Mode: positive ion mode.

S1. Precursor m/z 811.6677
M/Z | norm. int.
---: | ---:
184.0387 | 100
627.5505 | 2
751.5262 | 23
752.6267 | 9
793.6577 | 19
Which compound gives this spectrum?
Precursor loses H2O to 793.6577. Ion C47H92N2O6P+, likely [M+H]+ of C47H91N2O6P; structure open. A better scan would help confirm this. RT 1353 s.

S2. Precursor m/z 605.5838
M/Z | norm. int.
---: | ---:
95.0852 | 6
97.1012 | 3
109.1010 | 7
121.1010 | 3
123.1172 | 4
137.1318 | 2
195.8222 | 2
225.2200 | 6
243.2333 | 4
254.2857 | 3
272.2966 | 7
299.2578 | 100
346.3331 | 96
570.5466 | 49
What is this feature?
Precursor loses H2O + NH3 to 570.5466. Small ions: 109.1010 C8H13+, 95.0852 C7H11+. No confident formula. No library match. RT 1360 s.

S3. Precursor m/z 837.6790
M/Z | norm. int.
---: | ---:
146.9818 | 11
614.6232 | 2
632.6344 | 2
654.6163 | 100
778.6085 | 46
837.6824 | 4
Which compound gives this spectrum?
Precursor loses C3H9N to 778.6085. Likely the lipid SM 42:1;O2 (C47H95N2O6P, [M+Na]+). RT 1455 s.

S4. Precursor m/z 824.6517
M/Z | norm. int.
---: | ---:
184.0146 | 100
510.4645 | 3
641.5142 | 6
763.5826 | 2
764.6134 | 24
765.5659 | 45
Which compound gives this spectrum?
Ion formula C48H91NO7P+; adduct and structure open. Class: Glycerophospholipids. A better scan would help confirm this. RT 1362 s.

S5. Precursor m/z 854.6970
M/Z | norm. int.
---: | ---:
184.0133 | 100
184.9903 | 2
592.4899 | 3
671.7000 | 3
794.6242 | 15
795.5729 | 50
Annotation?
Tentative composition C50H97NO7P+. A better scan would help confirm this. RT 1453 s.

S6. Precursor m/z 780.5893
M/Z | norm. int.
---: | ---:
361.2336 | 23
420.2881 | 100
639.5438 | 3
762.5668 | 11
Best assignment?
Tentative composition C45H83NO7P+. A better scan would help confirm this. RT 1386 s.

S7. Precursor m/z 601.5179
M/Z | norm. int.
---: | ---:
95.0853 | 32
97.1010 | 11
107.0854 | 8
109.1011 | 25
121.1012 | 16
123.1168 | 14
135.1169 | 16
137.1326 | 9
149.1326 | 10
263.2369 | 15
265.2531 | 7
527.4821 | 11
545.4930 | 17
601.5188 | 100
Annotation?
Tentative composition C39H69O4+. RT 1357 s.

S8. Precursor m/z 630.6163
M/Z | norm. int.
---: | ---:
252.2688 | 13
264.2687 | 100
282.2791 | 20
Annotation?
A weak lead: Cer 42:2;O2, C42H81NO3, [M+H-H2O]+. RT 1464 s.

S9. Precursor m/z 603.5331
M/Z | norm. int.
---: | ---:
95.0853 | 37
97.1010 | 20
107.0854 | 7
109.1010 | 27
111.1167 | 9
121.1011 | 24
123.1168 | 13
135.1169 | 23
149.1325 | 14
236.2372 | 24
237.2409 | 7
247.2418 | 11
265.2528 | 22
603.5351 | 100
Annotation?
Ion C39H71O4+, likely [M+H-H2O]+ of C39H72O5; structure open. RT 1409 s.

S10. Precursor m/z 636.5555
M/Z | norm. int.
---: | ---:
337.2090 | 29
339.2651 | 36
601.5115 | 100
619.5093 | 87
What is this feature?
Ion formula C39H74NO5+; adduct and structure open. A better scan would help confirm this. RT 1355 s.

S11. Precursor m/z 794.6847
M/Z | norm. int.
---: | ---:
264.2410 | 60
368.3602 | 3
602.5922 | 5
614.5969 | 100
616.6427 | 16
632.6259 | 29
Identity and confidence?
Ion C48H92NO7+, likely [M+H-H2O]+ of C48H93NO8; structure open. Class: Sphingolipids. A better scan would help confirm this. RT 1465 s.

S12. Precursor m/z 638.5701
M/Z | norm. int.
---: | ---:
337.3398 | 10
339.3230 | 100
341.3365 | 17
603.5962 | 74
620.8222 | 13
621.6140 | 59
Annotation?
Ion formula C39H76NO5+; adduct and structure open. A better scan would help confirm this. Some main peaks are unassigned, so the spectrum may be mixed. RT 1409 s.

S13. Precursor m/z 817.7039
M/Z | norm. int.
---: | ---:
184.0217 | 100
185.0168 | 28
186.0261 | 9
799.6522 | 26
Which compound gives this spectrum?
Tentative composition C47H96N2O6P+. What was isolated is the M+2 isotope of that ion. RT 1466 s.

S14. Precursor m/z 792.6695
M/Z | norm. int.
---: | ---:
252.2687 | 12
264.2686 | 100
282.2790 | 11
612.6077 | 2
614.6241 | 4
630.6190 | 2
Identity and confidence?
Likely the lipid HexCer 42:2;O2 (C48H91NO8, [M+H-H2O]+). RT 1409 s.

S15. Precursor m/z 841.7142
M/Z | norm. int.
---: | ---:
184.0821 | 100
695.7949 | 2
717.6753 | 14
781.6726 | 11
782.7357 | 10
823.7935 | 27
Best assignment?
Tentative composition C49H98N2O6P+. A better scan would help confirm this. RT 1452 s.

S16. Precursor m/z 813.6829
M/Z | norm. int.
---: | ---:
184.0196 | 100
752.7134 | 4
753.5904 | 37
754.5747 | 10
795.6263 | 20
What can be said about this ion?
Tentative composition C47H94N2O6P+. A better scan would help confirm this. RT 1420 s.

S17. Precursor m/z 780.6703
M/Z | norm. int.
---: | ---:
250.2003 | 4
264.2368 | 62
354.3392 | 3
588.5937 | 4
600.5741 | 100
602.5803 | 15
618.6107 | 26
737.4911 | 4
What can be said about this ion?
Ion formula C47H90NO7+; adduct and structure open. A better scan would help confirm this. RT 1440 s.

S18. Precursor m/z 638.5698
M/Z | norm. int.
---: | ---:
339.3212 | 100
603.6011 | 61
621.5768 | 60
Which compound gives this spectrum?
Tentative composition C39H76NO5+. A better scan would help confirm this. Some main peaks are unassigned, so the spectrum may be mixed. RT 1400 s.

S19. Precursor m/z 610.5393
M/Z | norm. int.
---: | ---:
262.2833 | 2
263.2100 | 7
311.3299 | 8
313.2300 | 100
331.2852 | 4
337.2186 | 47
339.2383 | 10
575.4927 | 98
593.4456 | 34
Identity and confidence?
Tentative composition C37H72NO5+. Some main peaks are unassigned, so the spectrum may be mixed. RT 1351 s.

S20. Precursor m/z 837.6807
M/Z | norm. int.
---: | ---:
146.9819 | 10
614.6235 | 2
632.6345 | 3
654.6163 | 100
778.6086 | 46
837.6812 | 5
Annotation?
Precursor loses C3H9N to 778.6086. Likely the lipid SM 42:1;O2 (C47H95N2O6P, [M+Na]+). RT 1446 s.

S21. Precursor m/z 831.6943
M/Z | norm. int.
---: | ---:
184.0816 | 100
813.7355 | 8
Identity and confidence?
Tentative composition C47H96N2O7P+. This ion alone may not settle the call. RT 1355 s.

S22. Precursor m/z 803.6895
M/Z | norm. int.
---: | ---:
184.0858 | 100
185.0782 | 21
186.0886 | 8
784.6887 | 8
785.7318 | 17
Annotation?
A weak lead: SM 41:1;O2, C46H93N2O6P, [M+H]+. What was isolated is the M+2 isotope of that ion. RT 1427 s.

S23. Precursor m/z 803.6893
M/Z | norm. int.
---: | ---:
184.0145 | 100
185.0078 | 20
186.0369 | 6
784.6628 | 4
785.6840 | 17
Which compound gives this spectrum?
Tentative composition C46H94N2O6P+. What was isolated is the M+2 isotope of that ion. RT 1436 s.

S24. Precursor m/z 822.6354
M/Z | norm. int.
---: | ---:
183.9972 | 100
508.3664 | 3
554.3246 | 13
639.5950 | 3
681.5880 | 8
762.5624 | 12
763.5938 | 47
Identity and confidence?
Tentative composition C48H89NO7P+. A better scan would help confirm this. Some main peaks are unassigned, so the spectrum may be mixed. RT 1354 s.

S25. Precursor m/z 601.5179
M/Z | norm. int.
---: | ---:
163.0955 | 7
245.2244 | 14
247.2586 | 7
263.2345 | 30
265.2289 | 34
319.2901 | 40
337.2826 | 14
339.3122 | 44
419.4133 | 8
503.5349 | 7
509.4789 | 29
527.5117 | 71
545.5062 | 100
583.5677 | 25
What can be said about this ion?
Tentative composition C39H69O4+. Some main peaks are unassigned, so the spectrum may be mixed. RT 1357 s.

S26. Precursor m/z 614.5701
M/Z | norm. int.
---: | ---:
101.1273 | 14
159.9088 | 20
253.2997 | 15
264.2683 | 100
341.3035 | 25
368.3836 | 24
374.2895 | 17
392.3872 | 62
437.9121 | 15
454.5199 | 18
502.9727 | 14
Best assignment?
Tentative composition C37H76NO5+. RT 1453 s.

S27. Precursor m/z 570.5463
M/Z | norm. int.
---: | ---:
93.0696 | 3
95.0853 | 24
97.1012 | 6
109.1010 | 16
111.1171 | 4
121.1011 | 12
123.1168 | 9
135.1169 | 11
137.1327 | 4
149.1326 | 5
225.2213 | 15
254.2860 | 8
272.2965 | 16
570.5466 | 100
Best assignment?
Tentative composition C35H72NO4+. A better scan would help confirm this. RT 1361 s.

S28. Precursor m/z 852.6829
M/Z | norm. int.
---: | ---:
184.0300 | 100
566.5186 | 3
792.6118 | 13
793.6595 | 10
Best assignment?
Likely the lipid PC O-42:4 (C50H94NO7P, [M+H]+). A better scan would help confirm this. RT 1441 s.

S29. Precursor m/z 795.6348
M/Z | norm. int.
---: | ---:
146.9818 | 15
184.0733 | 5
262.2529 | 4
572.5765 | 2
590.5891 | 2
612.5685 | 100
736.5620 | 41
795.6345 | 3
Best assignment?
Precursor loses C3H9N to 736.5620. Ion C44H89N2NaO6P+, likely [M+Na]+ of C44H89N2O6P; structure open. Class: Sphingolipids. RT 1373 s.

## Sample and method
MS platform: LTQ Velos ETD
Sample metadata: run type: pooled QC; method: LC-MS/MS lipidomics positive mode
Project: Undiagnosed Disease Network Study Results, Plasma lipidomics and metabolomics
